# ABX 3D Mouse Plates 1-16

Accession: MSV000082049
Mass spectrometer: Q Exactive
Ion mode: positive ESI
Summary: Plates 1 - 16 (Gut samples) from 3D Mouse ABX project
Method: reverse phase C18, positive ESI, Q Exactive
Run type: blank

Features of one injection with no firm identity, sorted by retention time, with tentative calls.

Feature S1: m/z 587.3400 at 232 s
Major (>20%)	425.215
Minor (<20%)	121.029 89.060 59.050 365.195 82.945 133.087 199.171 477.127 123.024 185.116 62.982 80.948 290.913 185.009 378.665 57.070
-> Fragments with one fitting formula: 133.087 C6H13O3+, 89.060 C4H9O2+, 59.050 C3H7O+, 57.070 C4H9+. Candidate ion formulas, none certain: C28H52NaO11+ 0.34.

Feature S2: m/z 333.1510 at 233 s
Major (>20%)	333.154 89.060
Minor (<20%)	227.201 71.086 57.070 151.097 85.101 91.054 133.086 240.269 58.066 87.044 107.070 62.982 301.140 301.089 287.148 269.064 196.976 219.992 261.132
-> Fragments with one fitting formula: 107.070 C4H11O3+, 91.054 C7H7+, 89.060 C4H9O2+, 87.044 C4H7O2+, 85.101 C6H13+, 71.086 C5H11+, 58.066 C3H8N+, 57.070 C4H9+.

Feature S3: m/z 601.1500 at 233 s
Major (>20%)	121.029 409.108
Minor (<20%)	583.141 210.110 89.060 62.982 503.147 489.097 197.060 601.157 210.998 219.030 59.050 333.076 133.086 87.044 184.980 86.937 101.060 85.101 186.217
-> Neutral losses: H2O to 583.141. Fragments with one fitting formula: 89.060 C4H9O2+. Candidate ion formulas, none certain: C28H29N2O11S+ 0.10.

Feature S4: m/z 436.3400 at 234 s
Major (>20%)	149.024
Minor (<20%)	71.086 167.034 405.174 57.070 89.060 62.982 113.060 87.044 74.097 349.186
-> Likely formula C26H42O4 ([M+NH4]+, ion C26H46NO4+). Class: Benzene and substituted derivatives. Estimated probability 0.89.
Structure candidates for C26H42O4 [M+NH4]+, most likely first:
Dinonyl phthalate, CCCCCCCCCOC(=O)c1ccccc1C(=O)OCCCCCCCCC, p=11%
Octyl decyl phthalate, CCCCCCCCCCOC(=O)c1ccccc1C(=O)OCCCCCCCC, p=5%
1-O-heptyl 2-O-undecyl benzene-1,2-dicarboxylate, CCCCCCCCCCCOC(=O)c1ccccc1C(=O)OCCCCCCC, p=4%
bis(2-ethylheptyl) benzene-1,2-dicarboxylate, CCCCCC(CC)COC(=O)c1ccccc1C(=O)OCC(CC)CCCCC, p=3%
not listed, p=77%

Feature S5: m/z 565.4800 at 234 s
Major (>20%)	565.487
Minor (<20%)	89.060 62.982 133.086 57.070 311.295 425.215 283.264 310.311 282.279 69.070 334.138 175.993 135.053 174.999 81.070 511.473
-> Fragments with one fitting formula: 89.060 C4H9O2+, 81.070 C6H9+, 69.070 C5H9+, 57.070 C4H9+.

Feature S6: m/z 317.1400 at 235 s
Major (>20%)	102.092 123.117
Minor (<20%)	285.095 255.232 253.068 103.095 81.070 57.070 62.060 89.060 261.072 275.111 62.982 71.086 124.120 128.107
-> Fragments with one fitting formula: 123.117 C9H15+, 89.060 C4H9O2+, 81.070 C6H9+, 62.060 C2H8NO+, 57.070 C4H9+.

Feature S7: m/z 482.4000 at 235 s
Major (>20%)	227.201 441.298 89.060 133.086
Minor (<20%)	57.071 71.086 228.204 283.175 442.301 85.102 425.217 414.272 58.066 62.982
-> Fragments with one fitting formula: 89.060 C4H9O2+, 71.086 C5H11+, 57.071 C4H9+.

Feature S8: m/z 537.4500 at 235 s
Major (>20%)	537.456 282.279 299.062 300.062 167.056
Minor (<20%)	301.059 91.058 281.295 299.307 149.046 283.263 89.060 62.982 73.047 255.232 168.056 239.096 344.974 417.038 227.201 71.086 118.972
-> Fragments with one fitting formula: 89.060 C4H9O2+, 71.086 C5H11+.

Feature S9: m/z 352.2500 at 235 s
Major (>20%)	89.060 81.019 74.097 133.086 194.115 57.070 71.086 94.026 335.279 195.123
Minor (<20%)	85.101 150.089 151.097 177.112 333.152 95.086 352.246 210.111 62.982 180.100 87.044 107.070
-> Fragments with one fitting formula: 107.070 C4H11O3+, 95.086 C7H11+, 89.060 C4H9O2+, 87.044 C4H7O2+, 85.101 C6H13+, 74.097 C4H12N+, 71.086 C5H11+, 57.070 C4H9+. Candidate ion formulas, none certain: C20H34NO4+ 0.17.

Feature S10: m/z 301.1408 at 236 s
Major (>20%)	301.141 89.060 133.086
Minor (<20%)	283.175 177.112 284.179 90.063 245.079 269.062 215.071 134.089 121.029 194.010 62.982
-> Fragments with one fitting formula: 89.060 C4H9O2+. Candidate ion formulas, none certain: C11H26O7P+ 0.23.

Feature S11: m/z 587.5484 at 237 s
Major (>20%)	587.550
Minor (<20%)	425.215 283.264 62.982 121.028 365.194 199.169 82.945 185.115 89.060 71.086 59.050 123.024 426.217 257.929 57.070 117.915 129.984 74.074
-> Fragments with one fitting formula: 89.060 C4H9O2+, 71.086 C5H11+, 59.050 C3H7O+, 57.070 C4H9+.

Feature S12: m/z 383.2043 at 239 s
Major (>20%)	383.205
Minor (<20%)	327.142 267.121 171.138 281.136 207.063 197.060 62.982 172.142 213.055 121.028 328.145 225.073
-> Neutral losses: C4H8 to 327.142. Tentatively Tributyl citrate, CCCCOC(=O)CC(O)(CC(=O)OCCCC)C(=O)OCCCC (C18H32O7, [M+Na]+). Class: Carboxylic acids and derivatives. Estimated probability 0.65.
Structure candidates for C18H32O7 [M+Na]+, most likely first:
Tributyl citrate, CCCCOC(=O)CC(O)(CC(=O)OCCCC)C(=O)OCCCC, p=65%
tris(2-methylpropyl) 2-hydroxypropane-1,2,3-tricarboxylate, CC(C)COC(=O)CC(O)(CC(=O)OCC(C)C)C(=O)OCC(C)C, p=18%
not listed, p=17%

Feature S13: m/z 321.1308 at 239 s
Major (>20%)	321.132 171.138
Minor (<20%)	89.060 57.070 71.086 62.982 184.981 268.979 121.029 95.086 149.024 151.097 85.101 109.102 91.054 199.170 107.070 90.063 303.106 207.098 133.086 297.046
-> Tentative composition C15H22NaO6+. Estimated probability 0.51.

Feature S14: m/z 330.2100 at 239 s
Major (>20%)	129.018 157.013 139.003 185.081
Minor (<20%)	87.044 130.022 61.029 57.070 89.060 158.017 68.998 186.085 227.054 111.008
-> Fragments with one fitting formula: 87.044 C4H7O2+, 61.029 C2H5O2+, 57.070 C4H9+.

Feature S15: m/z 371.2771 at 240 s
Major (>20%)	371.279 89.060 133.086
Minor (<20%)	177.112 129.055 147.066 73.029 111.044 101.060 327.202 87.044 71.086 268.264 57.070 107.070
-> Likely formula C19H40O5 ([M+Na]+, ion C19H40NaO5+). Estimated probability 0.84.
Structure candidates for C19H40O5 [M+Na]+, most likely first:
3-(2-hydroxy-3-tridecoxypropoxy)propane-1,2-diol, CCCCCCCCCCCCCOCC(O)COCC(O)CO, p=9%
2-[2-[2-(2-undecoxyethoxy)ethoxy]ethoxy]ethanol, CCCCCCCCCCCOCCOCCOCCOCCO, p=3%
not listed, p=88%

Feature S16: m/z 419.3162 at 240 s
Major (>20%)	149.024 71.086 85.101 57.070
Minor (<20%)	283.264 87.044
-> Likely formula C26H42O4 ([M+H]+, ion C26H43O4+). Class: Benzene and substituted derivatives. Estimated probability 0.99.
Structure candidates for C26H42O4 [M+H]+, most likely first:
Diisononyl phthalate, CC(C)CCCCCCOC(=O)c1ccccc1C(=O)OCCCCCCC(C)C, p=30%
Bis(3,5,5-trimethylhexyl) phthalate, CC(CCOC(=O)c1ccccc1C(=O)OCCC(C)CC(C)(C)C)CC(C)(C)C, p=5%
bis(2,4-dimethylheptyl) benzene-1,2-dicarboxylate, CCCC(C)CC(C)COC(=O)c1ccccc1C(=O)OCC(C)CC(C)CCC, p=3%
not listed, p=62%

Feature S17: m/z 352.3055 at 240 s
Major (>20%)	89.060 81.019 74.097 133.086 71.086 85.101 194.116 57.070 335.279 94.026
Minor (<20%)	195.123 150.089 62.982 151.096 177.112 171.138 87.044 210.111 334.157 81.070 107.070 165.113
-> Neutral losses: NH3 to 335.279. Fragments: 81.019 CH5O4+, 71.086 C5H11+. Tentative composition C18H42NO5+. Class: Organooxygen compounds. Estimated probability 0.75.

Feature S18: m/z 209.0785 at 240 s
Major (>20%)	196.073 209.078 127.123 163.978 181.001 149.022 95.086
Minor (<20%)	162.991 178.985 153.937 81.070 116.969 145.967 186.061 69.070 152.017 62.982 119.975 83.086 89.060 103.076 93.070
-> Assigned ions: 149.022 C6H6NaO3+, 95.086 C7H11+, 81.070 C6H9+. Likely formula C9H14O4 ([M+Na]+, ion C9H14NaO4+).

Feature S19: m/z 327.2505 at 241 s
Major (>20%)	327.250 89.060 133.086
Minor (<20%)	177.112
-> Tentative composition C17H36NaO4+. Estimated probability 0.57.

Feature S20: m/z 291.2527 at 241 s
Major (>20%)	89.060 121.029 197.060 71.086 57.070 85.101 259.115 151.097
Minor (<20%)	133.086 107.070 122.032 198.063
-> [M+H]+ of C16H34O4; a weak lead is 2-[2-(2-decoxyethoxy)ethoxy]ethanol, CCCCCCCCCCOCCOCCOCCO or something close to it. Class: Organooxygen compounds. Estimated probability 0.69.
Structure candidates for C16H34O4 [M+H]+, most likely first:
2-[2-(2-decoxyethoxy)ethoxy]ethanol, CCCCCCCCCCOCCOCCOCCO, p=69%
2-[2-[2-(8-methylnonoxy)ethoxy]ethoxy]ethanol, CC(C)CCCCCCCOCCOCCOCCO, p=5%
2-[2-[2-(3-methylnonoxy)ethoxy]ethoxy]ethanol, CCCCCCC(C)CCOCCOCCOCCO, p=3%
not listed, p=23%

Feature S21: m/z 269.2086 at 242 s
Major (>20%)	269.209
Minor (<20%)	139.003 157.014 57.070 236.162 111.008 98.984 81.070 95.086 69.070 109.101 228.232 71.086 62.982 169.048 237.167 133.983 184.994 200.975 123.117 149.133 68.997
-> Peaks explained: 95.086 C7H11+, 81.070 C6H9+, 69.070 C5H9+, 57.070 C4H9+. Tentative composition C14H30NaO3+.

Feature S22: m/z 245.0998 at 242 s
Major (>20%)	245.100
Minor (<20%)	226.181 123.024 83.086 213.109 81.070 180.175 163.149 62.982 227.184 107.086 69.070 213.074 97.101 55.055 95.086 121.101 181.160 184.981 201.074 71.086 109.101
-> Neutral losses: CH4O to 213.074. Tentative composition C9H18NaO6+. The call may need more than this one scan.
